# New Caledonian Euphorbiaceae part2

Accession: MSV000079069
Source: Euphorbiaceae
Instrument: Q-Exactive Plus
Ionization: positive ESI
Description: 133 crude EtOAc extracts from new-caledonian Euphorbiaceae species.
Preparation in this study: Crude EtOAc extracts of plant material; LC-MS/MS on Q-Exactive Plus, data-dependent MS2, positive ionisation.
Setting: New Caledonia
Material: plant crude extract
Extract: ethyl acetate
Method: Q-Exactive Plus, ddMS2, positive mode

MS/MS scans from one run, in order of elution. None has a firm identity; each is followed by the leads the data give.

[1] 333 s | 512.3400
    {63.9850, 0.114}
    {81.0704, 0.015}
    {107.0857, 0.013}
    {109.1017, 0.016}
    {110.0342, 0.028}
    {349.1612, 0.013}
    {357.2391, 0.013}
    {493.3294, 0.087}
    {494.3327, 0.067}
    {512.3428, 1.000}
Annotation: Fragments with one fitting formula: 109.1017 C8H13+, 107.0857 C8H11+, 81.0704 C6H9+.

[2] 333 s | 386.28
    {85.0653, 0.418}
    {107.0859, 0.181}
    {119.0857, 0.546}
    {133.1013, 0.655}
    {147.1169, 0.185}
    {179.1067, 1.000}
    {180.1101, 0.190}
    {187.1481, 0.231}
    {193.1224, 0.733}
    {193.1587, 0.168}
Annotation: Fragments with one fitting formula: 119.0857 C9H11+, 107.0859 C8H11+, 85.0653 C5H9O+.

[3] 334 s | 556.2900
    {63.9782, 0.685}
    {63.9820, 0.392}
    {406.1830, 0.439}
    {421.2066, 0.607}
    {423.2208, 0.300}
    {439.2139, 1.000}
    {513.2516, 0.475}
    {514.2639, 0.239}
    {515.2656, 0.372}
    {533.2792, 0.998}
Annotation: No annotation.

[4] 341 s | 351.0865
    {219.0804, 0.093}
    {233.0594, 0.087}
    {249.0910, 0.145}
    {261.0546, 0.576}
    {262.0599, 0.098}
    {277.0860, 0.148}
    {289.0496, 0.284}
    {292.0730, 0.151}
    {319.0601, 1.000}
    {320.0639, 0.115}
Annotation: No annotation.

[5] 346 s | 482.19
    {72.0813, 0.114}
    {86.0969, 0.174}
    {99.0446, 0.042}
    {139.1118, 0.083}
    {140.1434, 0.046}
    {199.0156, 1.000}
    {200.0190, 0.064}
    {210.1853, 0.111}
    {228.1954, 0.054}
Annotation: Fragments with one fitting formula: 139.1118 C9H15O+, 86.0969 C5H12N+, 72.0813 C4H10N+. Possible markers: 86.0969 (leucine or isoleucine immonium).

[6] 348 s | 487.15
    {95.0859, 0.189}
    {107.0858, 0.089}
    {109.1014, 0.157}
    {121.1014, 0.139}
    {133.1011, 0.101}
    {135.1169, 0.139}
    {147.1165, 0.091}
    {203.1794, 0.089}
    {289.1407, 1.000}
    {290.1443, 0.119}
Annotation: Fragments with one fitting formula: 109.1014 C8H13+, 107.0858 C8H11+, 95.0859 C7H11+.

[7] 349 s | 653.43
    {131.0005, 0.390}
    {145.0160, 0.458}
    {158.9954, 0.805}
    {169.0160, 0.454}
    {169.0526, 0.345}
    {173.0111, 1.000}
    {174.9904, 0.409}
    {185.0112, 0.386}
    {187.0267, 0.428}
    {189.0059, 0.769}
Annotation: No annotation.

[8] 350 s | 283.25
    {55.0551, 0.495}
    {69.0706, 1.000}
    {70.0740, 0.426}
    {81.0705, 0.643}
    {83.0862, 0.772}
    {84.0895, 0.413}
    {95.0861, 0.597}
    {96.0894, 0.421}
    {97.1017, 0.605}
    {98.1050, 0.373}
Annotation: Fragments with one fitting formula: 83.0862 C6H11+, 81.0705 C6H9+.

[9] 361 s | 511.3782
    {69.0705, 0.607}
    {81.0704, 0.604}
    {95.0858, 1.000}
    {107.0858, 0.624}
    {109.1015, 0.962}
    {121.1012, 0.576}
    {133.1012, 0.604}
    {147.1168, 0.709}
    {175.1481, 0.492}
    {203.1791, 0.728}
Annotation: Fragments with one fitting formula: 109.1015 C8H13+, 107.0858 C8H11+, 95.0858 C7H11+, 81.0704 C6H9+, 69.0705 C5H9+.

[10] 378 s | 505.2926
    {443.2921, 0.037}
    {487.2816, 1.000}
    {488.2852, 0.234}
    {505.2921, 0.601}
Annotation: Not annotated.

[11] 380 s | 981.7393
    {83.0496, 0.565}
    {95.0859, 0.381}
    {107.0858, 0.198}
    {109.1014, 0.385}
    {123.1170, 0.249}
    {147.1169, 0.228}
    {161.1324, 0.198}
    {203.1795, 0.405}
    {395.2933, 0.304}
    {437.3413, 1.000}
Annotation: Fragments with one fitting formula: 161.1324 C12H17+, 109.1014 C8H13+, 107.0858 C8H11+, 95.0859 C7H11+, 83.0496 C5H7O+.

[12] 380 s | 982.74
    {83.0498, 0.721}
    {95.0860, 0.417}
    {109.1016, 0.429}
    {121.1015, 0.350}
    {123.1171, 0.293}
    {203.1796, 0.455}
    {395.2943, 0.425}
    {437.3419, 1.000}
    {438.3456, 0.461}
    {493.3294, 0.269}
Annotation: Fragments with one fitting formula: 109.1016 C8H13+, 95.0860 C7H11+, 83.0498 C5H7O+.

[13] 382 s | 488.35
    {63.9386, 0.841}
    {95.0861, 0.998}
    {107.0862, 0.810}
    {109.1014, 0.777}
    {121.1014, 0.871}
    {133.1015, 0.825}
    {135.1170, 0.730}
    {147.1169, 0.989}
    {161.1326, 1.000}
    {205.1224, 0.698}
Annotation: Fragments with one fitting formula: 161.1326 C12H17+, 109.1014 C8H13+, 107.0862 C8H11+, 95.0861 C7H11+.

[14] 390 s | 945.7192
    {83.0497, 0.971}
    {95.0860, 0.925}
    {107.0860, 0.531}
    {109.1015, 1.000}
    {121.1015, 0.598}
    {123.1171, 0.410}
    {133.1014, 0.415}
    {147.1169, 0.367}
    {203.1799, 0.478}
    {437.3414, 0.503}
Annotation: Fragments with one fitting formula: 109.1015 C8H13+, 107.0860 C8H11+, 95.0860 C7H11+, 83.0497 C5H7O+.

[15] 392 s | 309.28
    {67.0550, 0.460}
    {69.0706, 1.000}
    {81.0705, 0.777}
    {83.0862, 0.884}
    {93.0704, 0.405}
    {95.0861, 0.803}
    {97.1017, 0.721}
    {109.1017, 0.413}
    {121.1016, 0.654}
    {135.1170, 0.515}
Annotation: Fragments with one fitting formula: 109.1017 C8H13+, 97.1017 C7H13+, 95.0861 C7H11+, 83.0862 C6H11+, 81.0705 C6H9+.

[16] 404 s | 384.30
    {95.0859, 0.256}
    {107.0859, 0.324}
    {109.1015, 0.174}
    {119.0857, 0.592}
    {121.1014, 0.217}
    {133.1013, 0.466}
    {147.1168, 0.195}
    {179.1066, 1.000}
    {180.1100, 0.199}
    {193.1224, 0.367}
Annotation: Fragments with one fitting formula: 119.0857 C9H11+, 109.1015 C8H13+, 107.0859 C8H11+, 95.0859 C7H11+.

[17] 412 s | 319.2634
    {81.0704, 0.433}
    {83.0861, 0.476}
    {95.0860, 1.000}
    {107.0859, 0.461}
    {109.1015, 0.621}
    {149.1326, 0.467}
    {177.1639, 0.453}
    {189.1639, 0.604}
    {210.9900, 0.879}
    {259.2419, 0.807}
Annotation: Fragments with one fitting formula: 109.1015 C8H13+, 107.0859 C8H11+, 95.0860 C7H11+, 83.0861 C6H11+, 81.0704 C6H9+.

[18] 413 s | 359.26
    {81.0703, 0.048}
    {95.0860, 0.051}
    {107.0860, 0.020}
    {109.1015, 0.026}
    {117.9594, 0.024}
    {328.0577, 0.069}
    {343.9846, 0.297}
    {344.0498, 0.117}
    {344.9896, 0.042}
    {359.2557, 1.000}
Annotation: Fragments with one fitting formula: 109.1015 C8H13+, 107.0860 C8H11+, 95.0860 C7H11+, 81.0703 C6H9+.

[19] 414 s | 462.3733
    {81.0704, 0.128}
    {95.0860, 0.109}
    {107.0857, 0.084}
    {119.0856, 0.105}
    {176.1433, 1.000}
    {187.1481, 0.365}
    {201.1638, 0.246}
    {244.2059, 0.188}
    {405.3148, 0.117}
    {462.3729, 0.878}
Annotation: Fragments with one fitting formula: 119.0856 C9H11+, 107.0857 C8H11+, 95.0860 C7H11+, 81.0704 C6H9+.

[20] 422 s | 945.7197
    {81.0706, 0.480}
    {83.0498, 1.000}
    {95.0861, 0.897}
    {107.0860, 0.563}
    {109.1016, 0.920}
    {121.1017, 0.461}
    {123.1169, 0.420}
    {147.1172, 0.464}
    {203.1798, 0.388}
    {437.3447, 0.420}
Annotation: Fragments with one fitting formula: 109.1016 C8H13+, 107.0860 C8H11+, 95.0861 C7H11+, 83.0498 C5H7O+, 81.0706 C6H9+.

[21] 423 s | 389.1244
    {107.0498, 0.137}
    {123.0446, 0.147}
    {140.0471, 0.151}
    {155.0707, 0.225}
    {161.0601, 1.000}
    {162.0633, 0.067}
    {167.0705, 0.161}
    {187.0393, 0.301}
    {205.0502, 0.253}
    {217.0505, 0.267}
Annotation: Fragments with one fitting formula: 155.0707 C8H11O3+, 123.0446 C7H7O2+, 107.0498 C7H7O+.

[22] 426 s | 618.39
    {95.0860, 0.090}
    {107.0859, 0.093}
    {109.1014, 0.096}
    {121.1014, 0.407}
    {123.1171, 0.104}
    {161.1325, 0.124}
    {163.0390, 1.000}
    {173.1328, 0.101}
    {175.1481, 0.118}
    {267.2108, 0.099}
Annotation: Fragments with one fitting formula: 173.1328 C13H17+, 161.1325 C12H17+, 109.1014 C8H13+, 107.0859 C8H11+, 95.0860 C7H11+.

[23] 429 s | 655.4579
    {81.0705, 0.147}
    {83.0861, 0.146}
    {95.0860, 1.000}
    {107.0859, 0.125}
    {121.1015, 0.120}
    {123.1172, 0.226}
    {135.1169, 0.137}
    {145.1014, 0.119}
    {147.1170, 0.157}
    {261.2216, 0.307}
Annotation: Fragments with one fitting formula: 145.1014 C11H13+, 107.0859 C8H11+, 95.0860 C7H11+, 83.0861 C6H11+, 81.0705 C6H9+.

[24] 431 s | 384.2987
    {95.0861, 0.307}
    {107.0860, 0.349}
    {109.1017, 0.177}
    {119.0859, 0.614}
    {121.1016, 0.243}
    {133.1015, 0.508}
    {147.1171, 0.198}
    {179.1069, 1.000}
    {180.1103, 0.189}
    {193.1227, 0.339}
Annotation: Fragments with one fitting formula: 119.0859 C9H11+, 109.1017 C8H13+, 107.0860 C8H11+, 95.0861 C7H11+.

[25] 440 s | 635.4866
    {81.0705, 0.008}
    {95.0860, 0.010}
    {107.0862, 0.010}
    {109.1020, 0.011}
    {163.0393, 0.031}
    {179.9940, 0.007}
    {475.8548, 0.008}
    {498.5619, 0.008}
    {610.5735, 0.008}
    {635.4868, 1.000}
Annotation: Fragments with one fitting formula: 107.0862 C8H11+, 95.0860 C7H11+, 81.0705 C6H9+.

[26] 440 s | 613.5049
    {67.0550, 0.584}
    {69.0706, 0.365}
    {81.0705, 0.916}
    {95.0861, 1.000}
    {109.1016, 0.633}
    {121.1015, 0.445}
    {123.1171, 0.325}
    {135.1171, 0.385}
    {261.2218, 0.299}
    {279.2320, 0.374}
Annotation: Fragments with one fitting formula: 109.1016 C8H13+, 95.0861 C7H11+, 81.0705 C6H9+, 69.0706 C5H9+.

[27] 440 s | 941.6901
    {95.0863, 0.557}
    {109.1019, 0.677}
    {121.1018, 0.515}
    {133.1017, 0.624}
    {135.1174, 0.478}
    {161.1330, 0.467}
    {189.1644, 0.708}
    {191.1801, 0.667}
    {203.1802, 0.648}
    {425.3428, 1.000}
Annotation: Fragments with one fitting formula: 161.1330 C12H17+, 109.1019 C8H13+, 95.0863 C7H11+.

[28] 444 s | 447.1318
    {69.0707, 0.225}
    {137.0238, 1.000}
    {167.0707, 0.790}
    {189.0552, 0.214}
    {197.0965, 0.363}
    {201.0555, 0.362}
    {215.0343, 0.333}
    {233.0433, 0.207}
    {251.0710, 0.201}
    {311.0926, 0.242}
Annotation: No annotation.

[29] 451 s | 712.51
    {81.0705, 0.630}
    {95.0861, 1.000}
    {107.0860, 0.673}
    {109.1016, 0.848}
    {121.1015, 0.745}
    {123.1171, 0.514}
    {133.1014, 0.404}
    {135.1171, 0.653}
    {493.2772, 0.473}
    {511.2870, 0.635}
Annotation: Fragments with one fitting formula: 109.1016 C8H13+, 107.0860 C8H11+, 95.0861 C7H11+, 81.0705 C6H9+.

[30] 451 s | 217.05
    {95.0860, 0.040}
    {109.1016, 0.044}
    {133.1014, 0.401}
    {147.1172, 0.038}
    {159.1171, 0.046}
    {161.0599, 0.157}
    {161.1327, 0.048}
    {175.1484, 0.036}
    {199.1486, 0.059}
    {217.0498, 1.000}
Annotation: No confident match or formula.
